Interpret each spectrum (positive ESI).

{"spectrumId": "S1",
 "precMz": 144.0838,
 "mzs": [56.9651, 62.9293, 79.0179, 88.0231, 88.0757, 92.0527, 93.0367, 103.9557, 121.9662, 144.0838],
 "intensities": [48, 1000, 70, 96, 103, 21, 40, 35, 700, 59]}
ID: No formula scored well. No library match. tR 911 s.

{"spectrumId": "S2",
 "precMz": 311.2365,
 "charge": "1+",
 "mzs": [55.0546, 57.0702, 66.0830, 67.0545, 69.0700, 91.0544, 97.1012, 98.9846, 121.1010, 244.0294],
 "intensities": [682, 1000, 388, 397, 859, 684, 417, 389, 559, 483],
 "ann": ["C4H7+", "C4H9+", "", "C5H7+", "C5H9+", "C7H7+", "C7H13+", "", "C9H13+", ""]}
ID: Best ion formula, uncertain: C22H31O+. tR 888 s.

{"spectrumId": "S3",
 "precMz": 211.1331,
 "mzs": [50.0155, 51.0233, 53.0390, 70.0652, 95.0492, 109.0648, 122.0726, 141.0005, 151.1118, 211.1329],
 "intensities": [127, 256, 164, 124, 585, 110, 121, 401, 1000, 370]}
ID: Precursor loses C2H4O2 to 151.1118. Small ions: 53.0390 C4H5+, 51.0233 C4H3+. No formula scored well. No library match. tR 658 s.

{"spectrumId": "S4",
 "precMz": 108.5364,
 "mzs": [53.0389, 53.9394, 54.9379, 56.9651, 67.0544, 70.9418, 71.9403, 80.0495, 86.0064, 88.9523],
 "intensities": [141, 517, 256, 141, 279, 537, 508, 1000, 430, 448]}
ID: No formula scored well. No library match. tR 558 s.

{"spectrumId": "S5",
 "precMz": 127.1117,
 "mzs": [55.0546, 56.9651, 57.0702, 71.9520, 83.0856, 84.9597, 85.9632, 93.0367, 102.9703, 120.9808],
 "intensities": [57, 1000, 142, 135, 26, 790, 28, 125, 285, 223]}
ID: Ion C8H15O+, likely [M+H]+ of C8H14O; structure open. Much of the strong signal is not assigned to this ion. tR 591 s.

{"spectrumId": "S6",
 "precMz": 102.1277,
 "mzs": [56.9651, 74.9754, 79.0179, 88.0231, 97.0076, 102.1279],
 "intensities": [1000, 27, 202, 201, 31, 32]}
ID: Best ion formula, uncertain: C6H16N+. The call may need more than this one scan. Much of the strong signal is not assigned to this ion. tR 525 s.

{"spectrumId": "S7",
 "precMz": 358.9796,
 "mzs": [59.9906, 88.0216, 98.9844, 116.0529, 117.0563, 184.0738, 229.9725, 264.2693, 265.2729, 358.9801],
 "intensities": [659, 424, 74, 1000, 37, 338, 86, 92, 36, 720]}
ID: Candidate ion formulas, none certain: C11H12BrN4O3S+ (75% of fragment height). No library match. tR 740 s.

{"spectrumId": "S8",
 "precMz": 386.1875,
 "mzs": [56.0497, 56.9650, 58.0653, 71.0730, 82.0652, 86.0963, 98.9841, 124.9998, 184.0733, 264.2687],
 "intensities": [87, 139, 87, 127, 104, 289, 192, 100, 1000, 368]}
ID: Small ions: 86.0963 C5H12N+, 82.0652 C5H8N+, 58.0653 C3H8N+, 56.0497 C3H6N+. No formula scored well. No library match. tR 778 s.

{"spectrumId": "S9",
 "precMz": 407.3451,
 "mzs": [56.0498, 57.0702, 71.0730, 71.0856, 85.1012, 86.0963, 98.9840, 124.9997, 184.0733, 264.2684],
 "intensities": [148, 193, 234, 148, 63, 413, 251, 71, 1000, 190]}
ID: Small ions: 86.0963 C5H12N+, 85.1012 C6H13+, 71.0856 C5H11+, 57.0702 C4H9+, 56.0498 C3H6N+. No formula scored well. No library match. tR 611 s.

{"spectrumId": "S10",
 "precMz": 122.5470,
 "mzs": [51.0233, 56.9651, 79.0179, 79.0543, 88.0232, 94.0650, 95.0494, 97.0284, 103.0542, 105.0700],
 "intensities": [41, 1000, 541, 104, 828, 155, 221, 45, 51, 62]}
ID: No formula scored well. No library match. tR 805 s.

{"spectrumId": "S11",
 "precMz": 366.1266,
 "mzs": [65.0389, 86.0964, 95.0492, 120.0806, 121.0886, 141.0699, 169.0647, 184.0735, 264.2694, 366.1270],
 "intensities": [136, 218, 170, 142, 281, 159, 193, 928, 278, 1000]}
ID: Small ions: 141.0699 C11H9+, 120.0806 C8H10N+, 86.0964 C5H12N+, 65.0389 C5H5+. Possible markers: 120.0806 (phenylalanine immonium). No formula scored well. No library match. tR 799 s.

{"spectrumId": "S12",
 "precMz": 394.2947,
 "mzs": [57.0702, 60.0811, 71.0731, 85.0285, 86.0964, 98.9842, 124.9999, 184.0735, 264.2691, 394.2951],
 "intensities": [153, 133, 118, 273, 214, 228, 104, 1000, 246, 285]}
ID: Small ions: 86.0964 C5H12N+, 85.0285 C4H5O2+, 60.0811 C3H10N+, 57.0702 C4H9+. Possible markers: 85.0285 (the acylcarnitine marker). No formula scored well. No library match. tR 734 s.

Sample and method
Species: Homo sapiens
Instrument: Q Exactive
This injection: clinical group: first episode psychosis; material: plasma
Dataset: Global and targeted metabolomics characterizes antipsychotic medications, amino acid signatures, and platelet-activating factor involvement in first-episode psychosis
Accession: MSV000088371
